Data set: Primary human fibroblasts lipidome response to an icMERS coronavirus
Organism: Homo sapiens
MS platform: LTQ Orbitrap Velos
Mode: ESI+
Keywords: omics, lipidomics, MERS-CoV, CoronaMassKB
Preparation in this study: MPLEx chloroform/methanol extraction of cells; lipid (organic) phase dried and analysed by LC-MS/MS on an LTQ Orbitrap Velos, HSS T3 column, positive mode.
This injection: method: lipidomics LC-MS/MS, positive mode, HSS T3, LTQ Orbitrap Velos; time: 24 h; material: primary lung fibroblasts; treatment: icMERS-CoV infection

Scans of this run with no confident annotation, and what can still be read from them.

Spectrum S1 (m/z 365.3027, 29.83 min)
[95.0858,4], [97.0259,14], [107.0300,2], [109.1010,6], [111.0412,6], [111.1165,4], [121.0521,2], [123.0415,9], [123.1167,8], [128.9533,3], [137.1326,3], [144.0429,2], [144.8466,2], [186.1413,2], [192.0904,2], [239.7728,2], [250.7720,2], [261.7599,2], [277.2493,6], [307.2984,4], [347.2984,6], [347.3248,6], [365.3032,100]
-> Tentative composition C23H41O3+.

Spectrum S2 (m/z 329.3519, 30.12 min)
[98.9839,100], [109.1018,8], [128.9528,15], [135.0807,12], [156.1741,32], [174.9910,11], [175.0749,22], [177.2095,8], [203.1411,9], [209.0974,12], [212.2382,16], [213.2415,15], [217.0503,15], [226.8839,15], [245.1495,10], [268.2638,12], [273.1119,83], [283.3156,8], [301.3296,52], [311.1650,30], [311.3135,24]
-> Small ions: 156.1741 C10H22N+. Formula: undetermined. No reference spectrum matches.

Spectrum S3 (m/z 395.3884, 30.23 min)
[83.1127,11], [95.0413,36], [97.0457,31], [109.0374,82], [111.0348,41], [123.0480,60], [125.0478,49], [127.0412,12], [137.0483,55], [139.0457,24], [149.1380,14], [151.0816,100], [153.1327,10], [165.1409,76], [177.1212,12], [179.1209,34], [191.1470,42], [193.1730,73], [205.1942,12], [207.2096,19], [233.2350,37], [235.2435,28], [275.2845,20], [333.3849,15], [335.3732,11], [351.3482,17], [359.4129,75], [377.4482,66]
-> Composition C26H51O2+; not identified further. A better scan would help confirm this. Much of the strong signal is not assigned to this ion.

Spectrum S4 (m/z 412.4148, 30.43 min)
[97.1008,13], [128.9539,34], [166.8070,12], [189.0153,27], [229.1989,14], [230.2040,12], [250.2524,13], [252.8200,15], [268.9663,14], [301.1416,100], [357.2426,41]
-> Tentative composition C26H54NO2+. A better scan would help confirm this. Much of the strong signal is not assigned to this ion.

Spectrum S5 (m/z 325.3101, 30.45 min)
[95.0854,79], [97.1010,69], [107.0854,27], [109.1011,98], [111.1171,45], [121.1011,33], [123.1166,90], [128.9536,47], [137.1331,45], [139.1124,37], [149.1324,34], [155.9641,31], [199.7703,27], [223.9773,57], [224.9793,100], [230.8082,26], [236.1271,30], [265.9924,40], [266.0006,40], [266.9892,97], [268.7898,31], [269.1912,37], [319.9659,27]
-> Composition C21H41O2+; not identified further. A better scan would help confirm this.

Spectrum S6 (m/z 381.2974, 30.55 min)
[95.0063,2], [95.0850,6] C7H11+, [97.1009,4] C7H13+, [109.1010,8] C8H13+, [111.1166,5] C8H15+, [123.1167,10] C9H15+, [128.9536,8], [137.1330,5] C10H17+, [144.8339,2], [147.0863,3], [228.7450,2], [335.3326,6], [346.0083,2], [347.3546,2], [348.9571,3], [381.2980,100] C21H42NaO4+ (precursor)
-> Tentative composition C21H42NaO4+. A better scan would help confirm this. (p = 0.76)

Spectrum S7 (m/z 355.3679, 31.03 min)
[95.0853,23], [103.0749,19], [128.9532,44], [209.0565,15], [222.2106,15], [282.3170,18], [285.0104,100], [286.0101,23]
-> Reads as siloxane background ion. (p = 0.95)

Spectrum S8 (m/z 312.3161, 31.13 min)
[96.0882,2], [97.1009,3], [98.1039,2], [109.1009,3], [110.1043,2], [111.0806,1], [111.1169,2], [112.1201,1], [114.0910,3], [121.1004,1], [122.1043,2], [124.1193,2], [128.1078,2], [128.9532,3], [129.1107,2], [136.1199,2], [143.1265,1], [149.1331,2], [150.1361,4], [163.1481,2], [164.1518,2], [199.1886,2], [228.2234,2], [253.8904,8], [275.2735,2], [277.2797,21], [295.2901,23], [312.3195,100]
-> Neutral losses: NH3 to 295.2901, H2O + NH3 to 277.2797. Small ions: 111.1169 C8H15+, 111.0806 C7H11O+, 109.1009 C8H13+, 97.1009 C7H13+. Formula: undetermined. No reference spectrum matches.

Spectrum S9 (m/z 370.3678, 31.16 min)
[100.0751,4] C5H10NO+, [102.0911,13] C5H12NO+, [106.0862,6] C4H12NO2+, [128.9532,9], [171.9993,5], [195.0348,10], [264.0942,4], [274.8307,5], [280.2999,6] C19H38N+ (C4H10O2 lost), [289.1635,4], [310.3394,4], [312.3254,41] C20H42NO+ (C3H6O lost), [321.3052,4], [352.3574,100] C23H46NO+ (H2O lost)
-> Ion C23H48NO2+, likely [M+H]+ of C23H47NO2; structure open. (p = 0.74)

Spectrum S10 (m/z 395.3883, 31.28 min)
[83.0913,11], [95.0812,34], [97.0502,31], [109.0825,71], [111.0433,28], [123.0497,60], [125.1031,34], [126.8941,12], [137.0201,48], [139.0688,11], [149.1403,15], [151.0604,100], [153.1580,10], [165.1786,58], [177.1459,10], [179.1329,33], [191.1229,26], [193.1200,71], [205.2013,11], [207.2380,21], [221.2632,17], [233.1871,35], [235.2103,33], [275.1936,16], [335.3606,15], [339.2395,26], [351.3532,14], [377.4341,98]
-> Tentative composition C26H51O2+. A better scan would help confirm this. Much of the strong signal is not assigned to this ion.

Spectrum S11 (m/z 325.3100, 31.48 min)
[91.0534,15] C7H7+, [97.1008,76] C7H13+, [100.1394,17], [101.1325,18] C7H17+, [109.1010,44] C8H13+, [111.1169,37] C8H15+, [121.1007,24] C9H13+, [123.1165,33] C9H15+, [125.1303,17], [132.0170,17], [139.1112,17] C9H15O+, [149.1315,21] C11H17+, [163.1469,16], [182.2272,16], [191.1778,23], [224.9785,24], [247.2424,18] C18H31+ (C3H10O2 lost), [265.9850,23], [266.0088,35], [266.9893,100], [307.2990,28] C21H39O+ (H2O lost)
-> Tentative composition C21H41O2+. A better scan would help confirm this. (p = 0.69)

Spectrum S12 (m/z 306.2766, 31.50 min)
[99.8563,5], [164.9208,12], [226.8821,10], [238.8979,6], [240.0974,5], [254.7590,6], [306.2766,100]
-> Tentative composition C18H37NNaO+. This ion alone may not settle the call.

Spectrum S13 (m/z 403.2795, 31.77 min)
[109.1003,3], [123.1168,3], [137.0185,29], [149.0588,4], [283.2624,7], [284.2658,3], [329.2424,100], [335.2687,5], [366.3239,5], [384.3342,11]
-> Ranked ion formulas (unconfirmed): C20H39N2O6+ (46% of fragment height). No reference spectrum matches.

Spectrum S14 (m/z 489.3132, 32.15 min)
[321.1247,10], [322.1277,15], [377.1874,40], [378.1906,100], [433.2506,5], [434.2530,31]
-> Composition C29H46O4P+; not identified further. A better scan would help confirm this. Much of the strong signal is not assigned to this ion.

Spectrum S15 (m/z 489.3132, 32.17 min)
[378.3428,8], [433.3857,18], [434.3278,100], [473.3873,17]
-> Composition C29H46O4P+; not identified further. A better scan would help confirm this. Much of the strong signal is not assigned to this ion.

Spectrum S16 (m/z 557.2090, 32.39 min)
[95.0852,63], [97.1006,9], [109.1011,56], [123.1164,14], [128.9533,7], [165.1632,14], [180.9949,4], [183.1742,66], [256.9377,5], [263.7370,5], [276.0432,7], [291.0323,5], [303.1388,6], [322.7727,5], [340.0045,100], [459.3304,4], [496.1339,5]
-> Small ions: 165.1632 C12H21+, 123.1164 C9H15+, 109.1011 C8H13+, 97.1006 C7H13+, 95.0852 C7H11+. Formula: undetermined. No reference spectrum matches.

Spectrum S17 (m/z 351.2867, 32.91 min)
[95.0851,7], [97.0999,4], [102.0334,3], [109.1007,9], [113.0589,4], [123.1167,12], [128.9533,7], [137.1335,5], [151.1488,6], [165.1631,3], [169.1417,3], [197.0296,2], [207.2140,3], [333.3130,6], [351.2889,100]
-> Small ions: 165.1631 C12H21+, 123.1167 C9H15+, 109.1007 C8H13+, 102.0334 C7H4N+, 95.0851 C7H11+. Formula: undetermined. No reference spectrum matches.

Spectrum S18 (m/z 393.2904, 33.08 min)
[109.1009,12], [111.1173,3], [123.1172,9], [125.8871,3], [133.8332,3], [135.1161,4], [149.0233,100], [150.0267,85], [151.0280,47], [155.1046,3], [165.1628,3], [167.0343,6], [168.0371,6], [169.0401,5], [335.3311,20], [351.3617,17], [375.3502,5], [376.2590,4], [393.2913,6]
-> Small ions: 123.1172 C9H15+, 109.1009 C8H13+. Formula: undetermined. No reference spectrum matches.

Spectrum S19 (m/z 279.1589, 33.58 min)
[109.1009,7] C8H13+, [123.1156,6], [126.1299,5], [149.0233,100] C8H5O3+, [201.0459,10]
-> Ion C16H23O4+, likely [M+H]+ of C16H22O4; structure open. (p = 0.88).
Candidates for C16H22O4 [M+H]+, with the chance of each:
Dibutyl phthalate, CCCCOC(=O)c1ccccc1C(=O)OCCCC, p=0.30
Diisobutyl phthalate, CC(C)COC(=O)c1ccccc1C(=O)OCC(C)C, p=0.06
Octyl hydrogen phthalate, CCCCCCCCOC(=O)c1ccccc1C(=O)O, p=0.05
none of these, p=0.59
